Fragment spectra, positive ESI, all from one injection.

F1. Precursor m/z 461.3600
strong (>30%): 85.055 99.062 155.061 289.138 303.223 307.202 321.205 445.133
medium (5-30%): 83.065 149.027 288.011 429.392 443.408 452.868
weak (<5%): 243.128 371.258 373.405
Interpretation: Best ion formula, uncertain: C29H49O4+. A better scan would help confirm this. Much of the strong signal is not assigned to this ion. Eluted at 972 s.

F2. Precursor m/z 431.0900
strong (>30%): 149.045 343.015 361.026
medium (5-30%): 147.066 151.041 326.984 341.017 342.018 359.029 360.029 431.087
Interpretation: Likely inorganic or metal-containing ion. A better scan would help confirm this. Estimated probability 0.73. Eluted at 974 s.

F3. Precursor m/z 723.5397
strong (>30%): 540.475 [C34H63NNaO2+] 664.467 [C36H68NNaO6P+]
medium (5-30%): 146.982 [C2H5NaO4P+]
weak (<5%): 723.542 [C39H77N2NaO6P+ precursor]
Interpretation: A weak lead: SM 34:2;O2, C39H77N2O6P, [M+Na]+. Estimated probability 0.55. Eluted at 987 s.

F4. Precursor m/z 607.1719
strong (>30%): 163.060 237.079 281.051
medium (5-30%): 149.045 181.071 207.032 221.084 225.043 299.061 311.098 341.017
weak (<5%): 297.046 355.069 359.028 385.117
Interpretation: Small ions: 163.060 C6H11O5+, 149.045 C5H9O5+. Eluted at 990 s.

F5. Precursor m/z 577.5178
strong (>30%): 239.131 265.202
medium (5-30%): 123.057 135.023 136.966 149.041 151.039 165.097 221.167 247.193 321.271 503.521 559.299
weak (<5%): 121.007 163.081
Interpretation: The ion is C37H69O4+. A better scan would help confirm this. Much of the strong signal is not assigned to this ion. Eluted at 998 s.

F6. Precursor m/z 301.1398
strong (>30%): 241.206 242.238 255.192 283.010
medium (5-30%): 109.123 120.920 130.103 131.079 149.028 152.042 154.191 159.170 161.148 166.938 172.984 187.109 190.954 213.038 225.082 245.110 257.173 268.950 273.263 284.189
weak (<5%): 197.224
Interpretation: The ion is C16H22NaO4+. Another ion of the same compound would help confirm this. Eluted at 1011 s.

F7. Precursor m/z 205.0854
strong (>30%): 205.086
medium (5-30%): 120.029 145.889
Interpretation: The ion is C12H13O3+. A better scan would help confirm this. Eluted at 1011 s.

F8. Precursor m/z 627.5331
strong (>30%): 95.085 [C7H11+] 341.305 [C21H41O3+] 627.535 [C41H71O4+ precursor]
medium (5-30%): 91.054 [C7H7+] 93.070 [C7H9+] 97.101 [C7H13+] 105.070 [C8H9+] 107.085 [C8H11+] 109.101 [C8H13+] 111.117 [C8H15+] 117.070 [C9H9+] 119.086 [C9H11+] 121.101 [C9H13+] 123.117 [C9H15+] 131.085 [C10H11+] 133.101 [C10H13+] 145.101 [C11H13+] 147.117 [C11H15+] 157.101 [C12H13+] 161.133 [C12H17+] 171.117 [C13H15+] 203.180 [C15H23+] 267.268 [C18H35O+] 269.226 [C20H29+] 395.315 [C24H43O4+]
weak (<5%): 135.117 [C10H15+] 137.133 [C10H17+]
Interpretation: Best ion formula, uncertain: C41H71O4+. Eluted at 1013 s.

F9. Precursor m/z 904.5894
strong (>30%): 887.590 [C47H86NO12P+•]
medium (5-30%): 290.207 545.364 547.537 600.246 627.554 [C38H75O6+] 635.345 714.493 [C35H73NO11P+] 745.586 [C46H82O5P+] 778.521 [C40H77NO11P+] 819.799 827.434 830.458 840.559 [C42H83NO13P+] 846.589 857.704 870.690 872.324 885.847
weak (<5%): 300.277 341.407 578.422 582.110 667.470 [C38H68O7P+] 668.732 719.614 737.622 894.952
Interpretation: Best ion formula, uncertain: C47H87NO13P+. Estimated probability 0.56. Eluted at 1017 s.

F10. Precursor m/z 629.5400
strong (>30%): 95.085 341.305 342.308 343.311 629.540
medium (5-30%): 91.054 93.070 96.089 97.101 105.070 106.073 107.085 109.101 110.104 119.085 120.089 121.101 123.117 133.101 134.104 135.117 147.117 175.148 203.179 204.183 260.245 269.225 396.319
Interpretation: Best ion formula, uncertain: C41H71O4+. The selected precursor is its M+2 isotope peak. Estimated probability 0.88. Eluted at 1020 s.

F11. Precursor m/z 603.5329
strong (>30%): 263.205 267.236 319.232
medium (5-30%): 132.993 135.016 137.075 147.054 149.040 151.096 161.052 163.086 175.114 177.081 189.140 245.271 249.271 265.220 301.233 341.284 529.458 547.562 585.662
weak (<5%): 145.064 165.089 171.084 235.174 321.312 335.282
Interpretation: The ion is C39H71O4+. A better scan would help confirm this. Much of the strong signal is not assigned to this ion. Eluted at 1030 s.

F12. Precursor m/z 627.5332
strong (>30%): 95.085 [C7H11+] 237.079 341.304 [C21H41O3+] 627.534 [C41H71O4+ precursor]
medium (5-30%): 91.054 [C7H7+] 93.070 [C7H9+] 97.101 [C7H13+] 105.070 [C8H9+] 107.085 [C8H11+] 109.101 [C8H13+] 111.117 [C8H15+] 117.070 [C9H9+] 119.085 [C9H11+] 121.101 [C9H13+] 123.117 [C9H15+] 131.085 [C10H11+] 133.101 [C10H13+] 145.101 [C11H13+] 147.117 [C11H15+] 203.179 [C15H23+] 238.079 267.268 [C18H35O+] 269.226 [C20H29+] 395.315 [C24H43O4+]
weak (<5%): 97.064 [C6H9O+] 157.101 [C12H13+] 161.132 [C12H17+] 175.148 [C13H19+]
Interpretation: Best ion formula, uncertain: C41H71O4+. Estimated probability 0.69. Eluted at 1032 s.

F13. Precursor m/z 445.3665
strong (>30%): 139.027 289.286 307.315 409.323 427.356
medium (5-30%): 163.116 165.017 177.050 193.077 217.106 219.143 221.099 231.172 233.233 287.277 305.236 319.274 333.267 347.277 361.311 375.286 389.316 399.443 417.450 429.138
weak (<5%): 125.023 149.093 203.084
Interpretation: Best ion formula, uncertain: C29H49O3+. Much of the strong signal is not assigned to this ion. Eluted at 1044 s.

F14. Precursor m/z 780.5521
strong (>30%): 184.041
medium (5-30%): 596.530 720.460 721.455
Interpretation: Best ion formula, uncertain: C44H79NO8P+. Eluted at 1048 s.

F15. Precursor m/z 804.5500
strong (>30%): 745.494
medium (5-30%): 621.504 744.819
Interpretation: The ion is C44H80NNaO8P+. A better scan would help confirm this. Much of the strong signal is not assigned to this ion. Eluted at 1051 s.

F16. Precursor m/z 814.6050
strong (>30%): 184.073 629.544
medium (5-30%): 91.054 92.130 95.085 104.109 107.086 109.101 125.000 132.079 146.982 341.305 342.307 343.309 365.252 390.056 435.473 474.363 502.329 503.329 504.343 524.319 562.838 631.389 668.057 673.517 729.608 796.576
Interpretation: Small ions: 109.101 C8H13+, 95.085 C7H11+, 91.054 C7H7+. Eluted at 1053 s.

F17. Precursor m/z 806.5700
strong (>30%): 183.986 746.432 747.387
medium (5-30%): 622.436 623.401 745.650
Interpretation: Best ion formula, uncertain: C46H81NO8P+. A better scan would help confirm this. Much of the strong signal is not assigned to this ion. Eluted at 1059 s.

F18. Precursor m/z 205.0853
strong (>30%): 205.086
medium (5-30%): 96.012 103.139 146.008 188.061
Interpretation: Best ion formula, uncertain: C12H13O3+. A better scan would help confirm this. Eluted at 1068 s.

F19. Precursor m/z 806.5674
strong (>30%): 183.977 746.415
medium (5-30%): 622.471 747.418
weak (<5%): 623.444 [C36H64O6P+] 745.526
Interpretation: Best ion formula, uncertain: C46H81NO8P+. Estimated probability 0.80. Eluted at 1071 s.

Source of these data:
Organism: Homo sapiens
MS platform: LTQ Velos ETD
This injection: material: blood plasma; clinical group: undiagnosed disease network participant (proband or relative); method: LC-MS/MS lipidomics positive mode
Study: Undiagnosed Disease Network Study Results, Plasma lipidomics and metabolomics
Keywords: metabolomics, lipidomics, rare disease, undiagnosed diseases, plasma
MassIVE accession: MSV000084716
